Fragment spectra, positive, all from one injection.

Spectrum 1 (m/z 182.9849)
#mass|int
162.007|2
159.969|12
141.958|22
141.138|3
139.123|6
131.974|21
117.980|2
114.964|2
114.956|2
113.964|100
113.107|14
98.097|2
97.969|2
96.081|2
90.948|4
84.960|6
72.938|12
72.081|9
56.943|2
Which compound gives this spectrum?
Likely inorganic or metal-containing ion. Eluted at 4.1 min.

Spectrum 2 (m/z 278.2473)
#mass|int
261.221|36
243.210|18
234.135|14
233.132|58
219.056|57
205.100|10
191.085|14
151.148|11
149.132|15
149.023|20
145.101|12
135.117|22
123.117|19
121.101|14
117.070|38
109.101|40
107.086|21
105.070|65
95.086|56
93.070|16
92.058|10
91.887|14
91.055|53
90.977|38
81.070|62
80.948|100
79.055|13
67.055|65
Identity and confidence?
Tentative composition C18H32NO+. Eluted at 4.1 min.
Peak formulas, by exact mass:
261.221 C18H29O+ (loss of NH3)
151.148 C11H19+ (loss of C7H13NO)
149.132 C11H17+ (loss of C7H15NO)
145.101 C11H13+ (loss of C7H19NO)
135.117 C10H15+ (loss of C8H17NO)
123.117 C9H15+ (loss of C9H17NO)
121.101 C9H13+ (loss of C9H19NO)
117.070 C9H9+ (loss of C9H23NO)
109.101 C8H13+ (loss of C10H19NO)
107.086 C8H11+ (loss of C10H21NO)
105.070 C8H9+ (loss of C10H23NO)
95.086 C7H11+ (loss of C11H21NO)
93.070 C7H9+ (loss of C11H23NO)
91.055 C7H7+ (loss of C11H25NO)
81.070 C6H9+ (loss of C12H23NO)
79.055 C6H7+ (loss of C12H25NO)
67.055 C5H7+

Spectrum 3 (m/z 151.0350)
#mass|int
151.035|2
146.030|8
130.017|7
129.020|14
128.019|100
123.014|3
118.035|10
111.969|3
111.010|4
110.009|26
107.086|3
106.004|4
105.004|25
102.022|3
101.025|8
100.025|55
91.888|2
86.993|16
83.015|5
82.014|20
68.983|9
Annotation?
Reads as magnesium adduct ion (MgC5H7N2O2+). Eluted at 4.1 min.

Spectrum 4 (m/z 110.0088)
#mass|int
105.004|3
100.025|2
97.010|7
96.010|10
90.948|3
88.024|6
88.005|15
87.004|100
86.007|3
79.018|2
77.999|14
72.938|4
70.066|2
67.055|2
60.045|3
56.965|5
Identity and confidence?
Reads as magnesium adduct ion (MgC3H4NO2+). Eluted at 4.1 min.

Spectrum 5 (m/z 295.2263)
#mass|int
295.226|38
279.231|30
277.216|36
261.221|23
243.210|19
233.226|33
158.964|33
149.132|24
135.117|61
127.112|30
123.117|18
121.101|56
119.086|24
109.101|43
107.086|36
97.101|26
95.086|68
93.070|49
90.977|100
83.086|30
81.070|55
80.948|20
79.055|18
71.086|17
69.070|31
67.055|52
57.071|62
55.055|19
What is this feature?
Likely formula C18H30O3 ([M+H]+, ion C18H31O3+). Eluted at 4.1 min.
Peak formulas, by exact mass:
295.226 C18H31O3+ precursor
277.216 C18H29O2+ (loss of H2O)
233.226 C17H29+ (loss of CH2O3)
149.132 C11H17+ (loss of C7H14O3)
135.117 C10H15+ (loss of C8H16O3)
127.112 C8H15O+ (loss of C10H16O2)
123.117 C9H15+ (loss of C9H16O3)
121.101 C9H13+ (loss of C9H18O3)
119.086 C9H11+ (loss of C9H20O3)
109.101 C8H13+ (loss of C10H18O3)
107.086 C8H11+ (loss of C10H20O3)
97.101 C7H13+ (loss of C11H18O3)
95.086 C7H11+
93.070 C7H9+
83.086 C6H11+
81.070 C6H9+
79.055 C6H7+
71.086 C5H11+
69.070 C5H9+
67.055 C5H7+
57.071 C4H9+
55.055 C4H7+

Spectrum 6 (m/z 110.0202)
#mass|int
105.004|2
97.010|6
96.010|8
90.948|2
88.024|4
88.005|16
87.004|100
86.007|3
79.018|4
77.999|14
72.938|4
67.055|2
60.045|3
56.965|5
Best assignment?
Reads as magnesium adduct ion (MgC2H4N3O+). Eluted at 4.1 min.

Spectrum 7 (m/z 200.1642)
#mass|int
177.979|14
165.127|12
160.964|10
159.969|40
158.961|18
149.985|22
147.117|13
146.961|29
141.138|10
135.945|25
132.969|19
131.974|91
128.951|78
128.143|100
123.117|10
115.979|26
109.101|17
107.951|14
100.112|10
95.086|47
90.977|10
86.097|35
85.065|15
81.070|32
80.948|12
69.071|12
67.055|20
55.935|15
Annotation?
Tentative composition C11H22NO2+. Much of the strong signal is not assigned to this ion. Eluted at 4.2 min.

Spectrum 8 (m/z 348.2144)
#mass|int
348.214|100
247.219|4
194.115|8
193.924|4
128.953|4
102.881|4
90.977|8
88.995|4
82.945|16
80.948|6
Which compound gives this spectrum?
Tentative composition C18H31NNaO4+. A better scan would help confirm this. Eluted at 4.2 min.

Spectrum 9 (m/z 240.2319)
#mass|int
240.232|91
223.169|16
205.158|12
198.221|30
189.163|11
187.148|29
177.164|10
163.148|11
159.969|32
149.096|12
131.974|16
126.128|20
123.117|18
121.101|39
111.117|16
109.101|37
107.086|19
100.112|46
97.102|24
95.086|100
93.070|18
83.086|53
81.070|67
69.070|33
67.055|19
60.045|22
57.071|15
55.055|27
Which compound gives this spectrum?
Tentative composition C15H30NO+. Eluted at 4.2 min.
Peak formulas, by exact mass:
240.232 C15H30NO+ precursor
198.221 C13H28N+ (loss of C2H2O)
177.164 C13H21+ (loss of C2H9NO)
163.148 C12H19+ (loss of C3H11NO)
126.128 C8H16N+ (loss of C7H14O)
123.117 C9H15+ (loss of C6H15NO)
121.101 C9H13+ (loss of C6H17NO)
111.117 C8H15+ (loss of C7H15NO)
109.101 C8H13+ (loss of C7H17NO)
107.086 C8H11+ (loss of C7H19NO)
100.112 C6H14N+ (loss of C9H16O)
97.102 C7H13+ (loss of C8H17NO)
95.086 C7H11+ (loss of C8H19NO)
93.070 C7H9+ (loss of C8H21NO)
83.086 C6H11+ (loss of C9H19NO)
81.070 C6H9+ (loss of C9H21NO)
69.070 C5H9+ (loss of C10H21NO)
67.055 C5H7+ (loss of C10H23NO)
60.045 C2H6NO+ (loss of C13H24)
57.071 C4H9+ (loss of C11H21NO)
55.055 C4H7+ (loss of C11H23NO)

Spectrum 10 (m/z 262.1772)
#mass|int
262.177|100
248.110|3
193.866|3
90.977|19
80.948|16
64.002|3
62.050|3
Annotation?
Likely inorganic or metal-containing ion. A better scan would help confirm this. Eluted at 4.2 min.

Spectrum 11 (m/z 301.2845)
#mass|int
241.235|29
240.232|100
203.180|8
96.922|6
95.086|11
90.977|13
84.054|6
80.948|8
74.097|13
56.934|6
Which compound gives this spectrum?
Ion formula C17H37N2O2+; adduct and structure open. A better scan would help confirm this. Eluted at 4.3 min.
Ranked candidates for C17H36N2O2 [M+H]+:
lauramidopropyl dimethylamine oxide, CCCCCCCCCCCC(=O)NCCC[N+](C)(C)[O-] (22%)
none of these (78%)
Peak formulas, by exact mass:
240.232 C15H30NO+ (loss of C2H7NO)
95.086 C7H11+
74.097 C4H12N+

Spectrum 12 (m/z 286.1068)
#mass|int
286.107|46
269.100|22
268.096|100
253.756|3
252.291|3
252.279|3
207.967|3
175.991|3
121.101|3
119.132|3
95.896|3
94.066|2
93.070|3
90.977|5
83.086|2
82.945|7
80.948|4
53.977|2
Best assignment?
Ion formula C16H16NO4+; adduct and structure open. Eluted at 4.3 min.

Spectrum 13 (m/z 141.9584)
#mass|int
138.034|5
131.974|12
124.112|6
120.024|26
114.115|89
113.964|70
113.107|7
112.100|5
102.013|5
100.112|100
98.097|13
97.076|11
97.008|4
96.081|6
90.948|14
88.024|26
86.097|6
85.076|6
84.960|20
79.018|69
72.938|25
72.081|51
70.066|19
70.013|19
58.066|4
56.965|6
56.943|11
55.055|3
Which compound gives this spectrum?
Reads as iron adduct ion (FeC3H4NO2+). A better scan would help confirm this. Eluted at 4.3 min.

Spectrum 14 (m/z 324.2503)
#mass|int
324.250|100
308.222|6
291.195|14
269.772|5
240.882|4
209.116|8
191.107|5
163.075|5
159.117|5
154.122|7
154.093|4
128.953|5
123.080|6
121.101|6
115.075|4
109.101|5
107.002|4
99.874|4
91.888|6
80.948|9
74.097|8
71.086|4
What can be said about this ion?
Tentative composition C17H35NNaO3+. Another ion of the same compound would help confirm this. Eluted at 4.3 min.

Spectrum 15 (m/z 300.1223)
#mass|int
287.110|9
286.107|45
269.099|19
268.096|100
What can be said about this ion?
Ion formula C17H18NO4+; adduct and structure open. Eluted at 4.3 min.

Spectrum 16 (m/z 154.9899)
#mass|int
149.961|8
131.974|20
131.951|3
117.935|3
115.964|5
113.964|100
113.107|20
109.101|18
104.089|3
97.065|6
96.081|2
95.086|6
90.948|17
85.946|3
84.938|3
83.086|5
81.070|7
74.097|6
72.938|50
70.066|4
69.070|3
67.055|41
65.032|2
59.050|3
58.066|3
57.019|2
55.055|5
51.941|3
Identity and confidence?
Reads as iron adduct ion (FeC4H7N2O+). Eluted at 4.3 min.

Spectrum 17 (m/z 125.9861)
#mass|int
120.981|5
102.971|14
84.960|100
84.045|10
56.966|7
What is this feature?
Reads as calcium adduct ion (CaC3H4NO2+). Eluted at 4.3 min.

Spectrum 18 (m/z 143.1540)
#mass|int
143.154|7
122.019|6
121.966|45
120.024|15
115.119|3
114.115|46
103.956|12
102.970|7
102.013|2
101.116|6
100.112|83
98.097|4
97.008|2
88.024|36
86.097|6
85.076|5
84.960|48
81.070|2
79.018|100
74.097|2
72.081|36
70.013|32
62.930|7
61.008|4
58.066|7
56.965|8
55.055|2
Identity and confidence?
Likely formula C8H18N2 ([M+H]+, ion C8H19N2+). Much of the strong signal is not assigned to this ion. Eluted at 4.3 min.

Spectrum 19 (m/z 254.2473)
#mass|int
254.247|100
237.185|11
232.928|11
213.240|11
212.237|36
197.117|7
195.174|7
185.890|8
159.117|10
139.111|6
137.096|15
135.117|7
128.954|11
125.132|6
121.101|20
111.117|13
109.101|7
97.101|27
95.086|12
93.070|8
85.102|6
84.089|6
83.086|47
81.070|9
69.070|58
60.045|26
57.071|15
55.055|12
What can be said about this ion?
Likely formula C16H31NO ([M+H]+, ion C16H32NO+). Eluted at 4.4 min.
Ranked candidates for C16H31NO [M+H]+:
N-[(E)-tetradec-2-enyl]acetamide, CCCCCCCCCCCC=CCNC(C)=O (22%)
none of these (78%)
Peak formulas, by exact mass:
254.247 C16H32NO+ precursor
212.237 C14H30N+ (loss of C2H2O)
195.174 C13H23O+ (loss of C3H9N)
139.111 C9H15O+ (loss of C7H17N)
137.096 C9H13O+ (loss of C7H19N)
135.117 C10H15+ (loss of C6H17NO)
125.132 C9H17+ (loss of C7H15NO)
121.101 C9H13+ (loss of C7H19NO)
111.117 C8H15+ (loss of C8H17NO)
109.101 C8H13+ (loss of C8H19NO)
97.101 C7H13+ (loss of C9H19NO)
95.086 C7H11+ (loss of C9H21NO)
93.070 C7H9+ (loss of C9H23NO)
85.102 C6H13+ (loss of C10H19NO)
83.086 C6H11+ (loss of C10H21NO)
81.070 C6H9+ (loss of C10H23NO)
69.070 C5H9+ (loss of C11H23NO)
60.045 C2H6NO+ (loss of C14H26)
57.071 C4H9+ (loss of C12H23NO)
55.055 C4H7+ (loss of C12H25NO)

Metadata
Mass spectrometer: Q Exactive
Study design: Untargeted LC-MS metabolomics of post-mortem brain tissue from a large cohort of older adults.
Material: standard mix
Run type: standard
Title: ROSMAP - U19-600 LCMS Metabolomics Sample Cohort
